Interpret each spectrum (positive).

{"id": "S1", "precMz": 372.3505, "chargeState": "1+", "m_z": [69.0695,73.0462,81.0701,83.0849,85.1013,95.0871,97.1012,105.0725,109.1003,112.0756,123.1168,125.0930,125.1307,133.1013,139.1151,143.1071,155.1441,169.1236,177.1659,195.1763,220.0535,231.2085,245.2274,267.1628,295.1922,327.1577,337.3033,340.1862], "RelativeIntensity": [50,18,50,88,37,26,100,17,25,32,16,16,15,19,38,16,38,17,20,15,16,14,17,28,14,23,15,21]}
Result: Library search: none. No formula scored well. Elutes at 16.9 min.

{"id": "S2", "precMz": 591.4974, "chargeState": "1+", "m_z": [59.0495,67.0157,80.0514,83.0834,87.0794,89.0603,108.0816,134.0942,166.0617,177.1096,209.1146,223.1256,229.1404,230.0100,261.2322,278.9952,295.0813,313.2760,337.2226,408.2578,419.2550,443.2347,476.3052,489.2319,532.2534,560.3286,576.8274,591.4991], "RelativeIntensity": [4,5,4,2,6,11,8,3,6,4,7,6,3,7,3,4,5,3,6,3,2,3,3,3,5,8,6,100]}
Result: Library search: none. No formula scored well. Elutes at 17.1 min.

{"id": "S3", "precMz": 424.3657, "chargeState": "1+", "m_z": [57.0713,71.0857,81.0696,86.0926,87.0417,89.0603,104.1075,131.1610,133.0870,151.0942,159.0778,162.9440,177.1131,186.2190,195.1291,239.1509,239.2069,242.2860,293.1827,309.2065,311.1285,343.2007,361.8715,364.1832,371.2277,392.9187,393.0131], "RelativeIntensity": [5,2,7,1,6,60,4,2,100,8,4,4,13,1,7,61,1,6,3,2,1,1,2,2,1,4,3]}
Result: [M+NH4]+ of C22H46O6; a weak lead is Laureth-5, CCCCCCCCCCCCOCCOCCOCCOCCOCCO or something close to it. Likely class: Organooxygen compounds. A better scan would help confirm this. Elutes at 17.2 min.
Peak assignments: 81.0696 = C6H9+
Chance of each structure for C22H46O6 [M+NH4]+: Laureth-5, CCCCCCCCCCCCOCCOCCOCCOCCOCCO (0.60); CCCCCCCCCCC(C)OCCOCCOCCOCCOCCO (0.05); something else (0.35)

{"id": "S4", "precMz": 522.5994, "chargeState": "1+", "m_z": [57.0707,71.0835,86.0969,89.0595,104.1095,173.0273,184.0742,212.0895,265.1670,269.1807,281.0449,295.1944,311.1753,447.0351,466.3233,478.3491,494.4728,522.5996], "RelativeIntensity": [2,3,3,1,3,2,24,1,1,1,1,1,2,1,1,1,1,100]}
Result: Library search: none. No formula scored well. Elutes at 17.6 min.

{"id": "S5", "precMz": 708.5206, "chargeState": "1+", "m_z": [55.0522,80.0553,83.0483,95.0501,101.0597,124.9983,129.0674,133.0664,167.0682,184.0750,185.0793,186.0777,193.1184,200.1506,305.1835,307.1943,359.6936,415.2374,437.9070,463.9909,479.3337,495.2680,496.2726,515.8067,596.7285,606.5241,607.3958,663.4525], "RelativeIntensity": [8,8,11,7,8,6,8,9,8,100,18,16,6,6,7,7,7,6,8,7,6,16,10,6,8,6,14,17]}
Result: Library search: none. No formula scored well. Elutes at 18.0 min.

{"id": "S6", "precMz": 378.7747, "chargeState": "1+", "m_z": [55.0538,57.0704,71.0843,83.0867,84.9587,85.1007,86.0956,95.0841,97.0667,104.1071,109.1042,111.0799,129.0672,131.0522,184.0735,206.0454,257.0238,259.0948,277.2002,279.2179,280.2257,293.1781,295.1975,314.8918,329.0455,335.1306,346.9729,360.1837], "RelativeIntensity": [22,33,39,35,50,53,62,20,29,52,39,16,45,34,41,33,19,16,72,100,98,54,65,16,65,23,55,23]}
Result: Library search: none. No formula scored well. Elutes at 18.0 min.

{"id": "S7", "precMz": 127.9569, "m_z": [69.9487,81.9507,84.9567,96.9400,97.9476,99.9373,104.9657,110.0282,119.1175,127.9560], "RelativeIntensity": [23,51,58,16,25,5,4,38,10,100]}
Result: Reads as inorganic or metal-containing ion. Elutes at 18.3 min.

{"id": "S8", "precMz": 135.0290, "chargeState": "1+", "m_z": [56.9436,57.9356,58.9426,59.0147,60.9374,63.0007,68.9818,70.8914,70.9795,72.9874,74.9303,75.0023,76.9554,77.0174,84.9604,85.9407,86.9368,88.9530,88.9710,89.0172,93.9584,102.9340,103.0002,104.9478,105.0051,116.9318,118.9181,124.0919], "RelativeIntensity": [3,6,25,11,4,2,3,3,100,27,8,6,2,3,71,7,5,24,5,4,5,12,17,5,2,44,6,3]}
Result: Reads as inorganic or metal-containing ion. Elutes at 18.6 min.

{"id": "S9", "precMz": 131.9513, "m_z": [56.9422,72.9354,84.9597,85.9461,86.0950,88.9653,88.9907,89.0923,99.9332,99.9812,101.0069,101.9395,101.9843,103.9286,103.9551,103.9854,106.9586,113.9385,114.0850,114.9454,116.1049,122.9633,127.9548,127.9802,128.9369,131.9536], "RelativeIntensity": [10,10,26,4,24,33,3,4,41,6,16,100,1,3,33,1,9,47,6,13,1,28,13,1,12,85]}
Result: Reads as inorganic or metal-containing ion. Elutes at 18.8 min.

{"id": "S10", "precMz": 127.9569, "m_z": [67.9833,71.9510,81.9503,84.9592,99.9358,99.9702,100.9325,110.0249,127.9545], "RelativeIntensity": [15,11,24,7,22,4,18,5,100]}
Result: Reads as inorganic or metal-containing ion. Elutes at 18.9 min.

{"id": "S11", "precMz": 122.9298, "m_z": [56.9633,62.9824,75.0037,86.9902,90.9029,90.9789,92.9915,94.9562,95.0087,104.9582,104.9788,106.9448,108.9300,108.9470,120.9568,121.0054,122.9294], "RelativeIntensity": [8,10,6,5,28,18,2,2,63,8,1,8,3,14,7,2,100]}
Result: Reads as inorganic or metal-containing ion. Elutes at 19.2 min.

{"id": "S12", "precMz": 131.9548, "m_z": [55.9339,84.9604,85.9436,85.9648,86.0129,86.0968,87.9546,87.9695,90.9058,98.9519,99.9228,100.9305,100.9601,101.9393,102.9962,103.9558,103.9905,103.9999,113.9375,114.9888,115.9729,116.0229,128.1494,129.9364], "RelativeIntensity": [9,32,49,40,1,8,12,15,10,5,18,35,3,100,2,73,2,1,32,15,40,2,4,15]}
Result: Reads as inorganic or metal-containing ion. Elutes at 20.7 min.

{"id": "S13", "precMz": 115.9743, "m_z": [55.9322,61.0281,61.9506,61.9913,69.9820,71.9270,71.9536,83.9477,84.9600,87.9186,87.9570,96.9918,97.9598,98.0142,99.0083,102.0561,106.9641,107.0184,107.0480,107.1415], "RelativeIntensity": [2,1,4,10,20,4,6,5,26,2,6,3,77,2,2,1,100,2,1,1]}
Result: Reads as inorganic or metal-containing ion. Elutes at 21.6 min.

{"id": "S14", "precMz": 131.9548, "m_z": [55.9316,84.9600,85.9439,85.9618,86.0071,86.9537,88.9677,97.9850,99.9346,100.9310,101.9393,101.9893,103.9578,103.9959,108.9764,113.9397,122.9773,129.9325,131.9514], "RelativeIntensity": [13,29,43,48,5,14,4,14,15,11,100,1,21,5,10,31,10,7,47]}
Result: Reads as inorganic or metal-containing ion. Elutes at 22.3 min.

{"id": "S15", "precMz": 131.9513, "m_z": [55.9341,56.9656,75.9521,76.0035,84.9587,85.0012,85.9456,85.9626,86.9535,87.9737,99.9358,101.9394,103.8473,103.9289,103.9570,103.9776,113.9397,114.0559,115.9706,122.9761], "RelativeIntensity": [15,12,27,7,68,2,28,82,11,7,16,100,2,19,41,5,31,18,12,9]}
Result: Reads as inorganic or metal-containing ion. Elutes at 23.7 min.

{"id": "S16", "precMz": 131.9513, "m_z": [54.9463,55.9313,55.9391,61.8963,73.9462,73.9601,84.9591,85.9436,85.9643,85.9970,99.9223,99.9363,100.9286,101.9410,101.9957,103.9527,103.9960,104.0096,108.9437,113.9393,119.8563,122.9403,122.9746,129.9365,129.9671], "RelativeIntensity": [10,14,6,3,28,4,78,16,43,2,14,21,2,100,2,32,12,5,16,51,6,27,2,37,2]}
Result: Reads as inorganic or metal-containing ion. Elutes at 24.4 min.

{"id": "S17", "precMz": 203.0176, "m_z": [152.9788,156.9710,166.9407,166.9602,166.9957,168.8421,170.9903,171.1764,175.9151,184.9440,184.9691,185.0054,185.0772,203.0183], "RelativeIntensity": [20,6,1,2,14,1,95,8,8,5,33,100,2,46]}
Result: Tentative composition C5H8NaO7+. This spectrum alone may not be enough to confirm it. Elutes at 24.4 min.
Peak assignments: 203.0183 = precursor; 185.0054 = C5H6NaO6+; 170.9903 = C4H4NaO6+
Chance of each structure for C5H8O7 [M+Na]+: COC(O)(C(=O)O)C(O)C(=O)O (in silico) (0.09); COC(=O)C(O)C(O)(O)C(=O)O (in silico) (0.04); something else (0.87)

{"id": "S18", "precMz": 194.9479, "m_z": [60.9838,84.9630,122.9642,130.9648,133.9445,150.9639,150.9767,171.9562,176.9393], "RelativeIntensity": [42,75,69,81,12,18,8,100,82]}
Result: Reads as inorganic or metal-containing ion. Elutes at 24.8 min.

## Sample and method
Organism or sample type: Mus musculus
Instrument: 6545 Q-TOF LC/MS
Extract: chloroform-methanol-water (1:3:1)
Material: bronchoalveolar lavage fluid
Health: healthy
Latitude and longitude as deposited: 40.00 N, 83.02 W
Treatment: untreated control
Title: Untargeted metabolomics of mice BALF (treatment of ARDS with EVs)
Keywords: BALF, Mouse, ARDS, Lung inflammation, Extracellular vesicles
Accession: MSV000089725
